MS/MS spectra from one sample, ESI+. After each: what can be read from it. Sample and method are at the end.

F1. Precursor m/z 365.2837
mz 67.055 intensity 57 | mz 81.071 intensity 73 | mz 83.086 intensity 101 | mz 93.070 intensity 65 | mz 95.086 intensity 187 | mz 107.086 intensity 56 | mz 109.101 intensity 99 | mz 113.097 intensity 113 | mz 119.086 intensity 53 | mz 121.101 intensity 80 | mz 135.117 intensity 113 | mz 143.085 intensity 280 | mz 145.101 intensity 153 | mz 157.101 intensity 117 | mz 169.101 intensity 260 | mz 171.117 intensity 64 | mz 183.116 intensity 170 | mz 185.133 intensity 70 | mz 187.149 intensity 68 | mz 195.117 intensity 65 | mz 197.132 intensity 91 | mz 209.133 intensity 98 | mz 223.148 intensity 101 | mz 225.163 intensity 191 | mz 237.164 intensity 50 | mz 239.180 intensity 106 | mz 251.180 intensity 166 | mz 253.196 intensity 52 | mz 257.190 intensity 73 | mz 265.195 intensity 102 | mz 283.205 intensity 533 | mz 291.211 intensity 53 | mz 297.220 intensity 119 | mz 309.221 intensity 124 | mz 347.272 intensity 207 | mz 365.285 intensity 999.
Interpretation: Composition C26H37O+; not identified further. (p = 0.99). Retention 3.9 min.

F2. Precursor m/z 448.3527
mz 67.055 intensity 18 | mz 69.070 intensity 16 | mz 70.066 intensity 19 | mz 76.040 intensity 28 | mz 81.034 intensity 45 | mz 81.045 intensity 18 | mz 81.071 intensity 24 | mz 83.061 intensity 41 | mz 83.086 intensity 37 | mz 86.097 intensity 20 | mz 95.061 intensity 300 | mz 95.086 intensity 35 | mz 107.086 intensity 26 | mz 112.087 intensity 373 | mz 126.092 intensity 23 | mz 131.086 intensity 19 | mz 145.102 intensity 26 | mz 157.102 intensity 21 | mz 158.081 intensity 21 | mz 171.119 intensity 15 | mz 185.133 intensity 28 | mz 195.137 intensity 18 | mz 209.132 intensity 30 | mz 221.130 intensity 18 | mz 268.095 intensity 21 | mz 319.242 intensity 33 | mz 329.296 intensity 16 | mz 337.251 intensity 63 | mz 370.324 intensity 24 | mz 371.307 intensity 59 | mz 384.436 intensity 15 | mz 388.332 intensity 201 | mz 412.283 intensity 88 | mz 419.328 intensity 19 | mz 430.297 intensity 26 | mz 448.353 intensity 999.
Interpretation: Assigned ions: 112.087 C5H10N3+, 95.061 C5H7N2+. Ion formula probably C26H46N3O3+. (p = 0.54). Retention 4.0 min.

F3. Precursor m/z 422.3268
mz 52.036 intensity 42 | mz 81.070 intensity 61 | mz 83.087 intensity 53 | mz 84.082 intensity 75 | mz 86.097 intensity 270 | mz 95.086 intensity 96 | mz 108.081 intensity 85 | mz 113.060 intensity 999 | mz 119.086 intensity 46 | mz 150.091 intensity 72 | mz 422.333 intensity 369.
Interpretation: Ion formula probably C25H44NO4+. (p = 0.67). Retention 4.0 min.

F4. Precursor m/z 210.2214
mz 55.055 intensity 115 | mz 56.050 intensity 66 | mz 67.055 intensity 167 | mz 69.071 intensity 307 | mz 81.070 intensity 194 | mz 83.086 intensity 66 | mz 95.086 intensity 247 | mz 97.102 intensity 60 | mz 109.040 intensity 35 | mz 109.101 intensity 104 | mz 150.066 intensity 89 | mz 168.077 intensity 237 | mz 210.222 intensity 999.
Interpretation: Fragments: 95.086 C7H11+, 81.070 C6H9+, 69.071 C5H9+. Ion C14H28N+, likely [M+H]+ of C14H27N; structure open. (p = 0.77). Retention 4.2 min.
Chance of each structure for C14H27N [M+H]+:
  C=CCCCCCCC=CCCCCN (in silico), p=12%
  none of these, p=88%

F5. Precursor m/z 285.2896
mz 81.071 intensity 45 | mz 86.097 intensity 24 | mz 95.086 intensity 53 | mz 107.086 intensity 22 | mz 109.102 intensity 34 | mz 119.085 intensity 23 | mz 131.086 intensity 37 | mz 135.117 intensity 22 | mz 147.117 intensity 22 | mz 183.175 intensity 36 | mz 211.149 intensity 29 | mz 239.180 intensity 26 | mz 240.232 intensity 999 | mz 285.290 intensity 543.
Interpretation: Likely N-[3-(Dimethylamino)propyl]dodecanamide, CCCCCCCCCCCC(=O)NCCCN(C)C or a close isomer (C17H36N2O, [M+H]+). Likely class: Fatty Acyls. (p = 0.86). Retention 4.3 min.
Chance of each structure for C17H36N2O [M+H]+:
  N-[3-(Dimethylamino)propyl]dodecanamide, CCCCCCCCCCCC(=O)NCCCN(C)C, p=86%
  none of these, p=14%

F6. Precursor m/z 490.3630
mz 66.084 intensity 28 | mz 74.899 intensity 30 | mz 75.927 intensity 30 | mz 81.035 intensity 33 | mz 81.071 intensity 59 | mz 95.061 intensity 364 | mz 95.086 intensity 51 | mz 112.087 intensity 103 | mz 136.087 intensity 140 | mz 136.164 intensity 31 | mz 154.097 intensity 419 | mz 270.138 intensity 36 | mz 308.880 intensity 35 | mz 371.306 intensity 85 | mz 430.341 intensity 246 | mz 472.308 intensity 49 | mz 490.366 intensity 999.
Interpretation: Ion formula probably C28H48N3O4+. (p = 0.51). Retention 4.5 min.

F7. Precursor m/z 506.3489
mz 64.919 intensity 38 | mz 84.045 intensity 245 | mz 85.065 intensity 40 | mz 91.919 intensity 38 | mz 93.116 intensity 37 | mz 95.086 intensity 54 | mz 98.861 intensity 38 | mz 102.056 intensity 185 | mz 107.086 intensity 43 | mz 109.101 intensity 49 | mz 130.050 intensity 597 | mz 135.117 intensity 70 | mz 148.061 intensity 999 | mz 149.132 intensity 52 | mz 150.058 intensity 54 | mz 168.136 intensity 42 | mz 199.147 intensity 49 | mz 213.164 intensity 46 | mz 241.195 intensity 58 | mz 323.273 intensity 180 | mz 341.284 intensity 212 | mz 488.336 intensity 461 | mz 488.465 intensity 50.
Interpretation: [M+H]+ of C29H47NO6; a weak lead is glutamylolithocholic acid, CC(CCC(=O)NC(CCC(=O)O)C(=O)O)C1CCC2C3CCC4CC(O)CCC4(C)C3CCC12C or something close to it. Likely class: Steroids and steroid derivatives. (p = 0.51). Retention 4.8 min.
Chance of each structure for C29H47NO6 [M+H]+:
  glutamylolithocholic acid, CC(CCC(=O)NC(CCC(=O)O)C(=O)O)C1CCC2C3CCC4CC(O)CCC4(C)C3CCC12C, p=26%
  none of these, p=74%

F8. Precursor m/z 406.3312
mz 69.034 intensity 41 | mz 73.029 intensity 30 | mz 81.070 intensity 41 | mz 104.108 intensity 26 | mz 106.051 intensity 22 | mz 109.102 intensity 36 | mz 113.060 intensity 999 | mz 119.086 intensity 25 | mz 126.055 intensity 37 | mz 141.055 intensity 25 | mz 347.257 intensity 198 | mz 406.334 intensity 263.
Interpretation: Assigned ions: 113.060 C6H9O2+, 81.070 C6H9+, 69.034 C4H5O+. Ion C25H44NO3+, likely [M]+ of C25H44NO3; structure open. (p = 0.71). Retention 4.8 min.

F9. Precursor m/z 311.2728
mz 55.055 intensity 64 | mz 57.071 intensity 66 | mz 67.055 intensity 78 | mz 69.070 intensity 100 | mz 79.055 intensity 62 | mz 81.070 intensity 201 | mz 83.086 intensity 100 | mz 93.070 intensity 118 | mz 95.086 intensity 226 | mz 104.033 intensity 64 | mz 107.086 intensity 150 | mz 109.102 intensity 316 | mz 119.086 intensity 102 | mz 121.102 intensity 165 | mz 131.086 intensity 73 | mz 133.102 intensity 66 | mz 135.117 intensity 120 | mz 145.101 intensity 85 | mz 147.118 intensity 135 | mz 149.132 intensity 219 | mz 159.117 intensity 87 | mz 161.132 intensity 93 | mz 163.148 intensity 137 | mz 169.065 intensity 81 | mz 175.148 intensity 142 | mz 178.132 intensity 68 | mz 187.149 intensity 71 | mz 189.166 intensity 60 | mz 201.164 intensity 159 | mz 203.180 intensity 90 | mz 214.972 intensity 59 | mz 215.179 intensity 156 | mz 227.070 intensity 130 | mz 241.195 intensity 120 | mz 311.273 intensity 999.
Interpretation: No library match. No formula scored well. Fragments with one fitting formula: 109.102 C8H13+, 95.086 C7H11+, 81.070 C6H9+. Retention 4.9 min.

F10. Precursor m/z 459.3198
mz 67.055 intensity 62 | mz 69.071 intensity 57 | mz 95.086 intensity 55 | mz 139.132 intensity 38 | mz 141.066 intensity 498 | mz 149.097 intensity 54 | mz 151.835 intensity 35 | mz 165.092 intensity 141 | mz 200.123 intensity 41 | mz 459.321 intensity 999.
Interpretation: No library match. Candidate ion formulas, none certain: C27H43N2O4+ (69% of fragment height). Fragments with one fitting formula: 165.092 C10H13O2+, 141.066 C6H9N2O2+, 67.055 C5H7+. Retention 5.1 min.

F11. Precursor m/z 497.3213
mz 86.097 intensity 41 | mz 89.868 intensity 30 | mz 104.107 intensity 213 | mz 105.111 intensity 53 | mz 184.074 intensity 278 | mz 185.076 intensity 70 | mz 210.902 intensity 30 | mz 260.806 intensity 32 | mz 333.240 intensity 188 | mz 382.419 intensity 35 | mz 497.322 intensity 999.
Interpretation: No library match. No formula scored well. Fragments with one fitting formula: 104.107 C5H14NO+, 86.097 C5H12N+. Retention 5.2 min.

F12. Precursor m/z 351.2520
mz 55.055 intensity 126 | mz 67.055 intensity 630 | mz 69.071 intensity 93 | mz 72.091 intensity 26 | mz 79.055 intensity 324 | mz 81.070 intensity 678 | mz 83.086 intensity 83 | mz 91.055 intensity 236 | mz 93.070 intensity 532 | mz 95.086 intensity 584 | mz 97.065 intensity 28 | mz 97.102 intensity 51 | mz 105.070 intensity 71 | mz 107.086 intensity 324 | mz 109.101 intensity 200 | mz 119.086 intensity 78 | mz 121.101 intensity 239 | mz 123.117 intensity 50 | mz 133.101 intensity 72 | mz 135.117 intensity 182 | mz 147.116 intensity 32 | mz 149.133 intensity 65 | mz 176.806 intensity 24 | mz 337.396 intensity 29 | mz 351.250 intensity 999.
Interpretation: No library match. No formula scored well. Fragments with one fitting formula: 95.086 C7H11+, 93.070 C7H9+, 81.070 C6H9+. Retention 5.7 min.

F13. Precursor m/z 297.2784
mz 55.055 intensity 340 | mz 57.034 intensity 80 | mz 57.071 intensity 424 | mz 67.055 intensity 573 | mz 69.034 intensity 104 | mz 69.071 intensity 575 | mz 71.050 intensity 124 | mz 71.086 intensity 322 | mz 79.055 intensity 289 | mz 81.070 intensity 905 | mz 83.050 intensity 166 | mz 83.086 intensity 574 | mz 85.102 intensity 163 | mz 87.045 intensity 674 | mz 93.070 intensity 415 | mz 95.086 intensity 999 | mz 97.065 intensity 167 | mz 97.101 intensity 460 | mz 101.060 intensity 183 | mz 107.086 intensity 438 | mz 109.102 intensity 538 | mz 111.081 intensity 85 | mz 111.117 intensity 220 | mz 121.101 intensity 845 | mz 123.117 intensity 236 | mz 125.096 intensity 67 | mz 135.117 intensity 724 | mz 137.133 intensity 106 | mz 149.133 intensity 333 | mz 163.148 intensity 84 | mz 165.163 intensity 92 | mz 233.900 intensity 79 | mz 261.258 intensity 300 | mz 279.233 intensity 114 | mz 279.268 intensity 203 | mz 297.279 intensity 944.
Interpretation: Ion C19H37O2+, likely [M+H]+ of C19H36O2; structure open. (p = 0.77). Retention 5.8 min.

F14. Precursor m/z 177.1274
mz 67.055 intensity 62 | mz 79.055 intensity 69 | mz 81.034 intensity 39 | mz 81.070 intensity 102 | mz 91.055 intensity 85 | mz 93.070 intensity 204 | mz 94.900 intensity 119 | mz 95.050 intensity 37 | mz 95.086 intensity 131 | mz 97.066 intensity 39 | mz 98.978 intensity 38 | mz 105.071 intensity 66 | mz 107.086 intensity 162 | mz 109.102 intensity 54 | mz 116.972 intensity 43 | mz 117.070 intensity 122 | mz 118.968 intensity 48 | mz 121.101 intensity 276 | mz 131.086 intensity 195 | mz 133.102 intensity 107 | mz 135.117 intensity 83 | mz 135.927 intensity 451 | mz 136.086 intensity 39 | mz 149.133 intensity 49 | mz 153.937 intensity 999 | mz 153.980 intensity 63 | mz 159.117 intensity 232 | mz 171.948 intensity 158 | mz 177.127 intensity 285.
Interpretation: Composition C12H17O+; not identified further. Retention 6.5 min.

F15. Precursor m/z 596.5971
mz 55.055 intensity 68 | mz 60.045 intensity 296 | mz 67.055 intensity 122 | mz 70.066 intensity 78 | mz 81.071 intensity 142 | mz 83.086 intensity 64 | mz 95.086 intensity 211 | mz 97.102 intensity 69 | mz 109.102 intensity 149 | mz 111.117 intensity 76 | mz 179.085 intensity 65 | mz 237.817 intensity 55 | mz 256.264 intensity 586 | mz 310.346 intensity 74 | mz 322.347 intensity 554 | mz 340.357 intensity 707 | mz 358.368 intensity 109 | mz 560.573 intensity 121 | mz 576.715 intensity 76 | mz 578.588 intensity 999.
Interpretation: Ion C38H78NO3+, likely [M+H]+ of C38H77NO3; structure open. Likely class: Sphingolipids. (p = 0.93). Retention 7.9 min.

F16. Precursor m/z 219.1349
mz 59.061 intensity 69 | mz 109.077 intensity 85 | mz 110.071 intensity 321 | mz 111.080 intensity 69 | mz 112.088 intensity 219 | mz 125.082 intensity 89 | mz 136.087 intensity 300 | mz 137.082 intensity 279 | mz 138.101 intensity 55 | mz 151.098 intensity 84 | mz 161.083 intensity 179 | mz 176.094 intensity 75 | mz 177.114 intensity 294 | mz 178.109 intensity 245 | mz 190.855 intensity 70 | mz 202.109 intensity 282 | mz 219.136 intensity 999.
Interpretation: Assigned ions: 136.087 C7H10N3+, 110.071 C5H8N3+. Ion formula probably C10H15N6+. (p = 0.74). Retention 10.1 min.

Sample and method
Source: Homo sapiens
Instrument: Q Exactive
Study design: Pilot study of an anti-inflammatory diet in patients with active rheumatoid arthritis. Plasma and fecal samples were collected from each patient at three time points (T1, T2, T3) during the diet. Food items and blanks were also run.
Run details: material: feces; time: visit T1; treatment: anti-inflammatory diet; clinical group: rheumatoid arthritis; extract: methanol-water (1:1); method: C18 reverse phase, ESI positive, Q Exactive
Dataset: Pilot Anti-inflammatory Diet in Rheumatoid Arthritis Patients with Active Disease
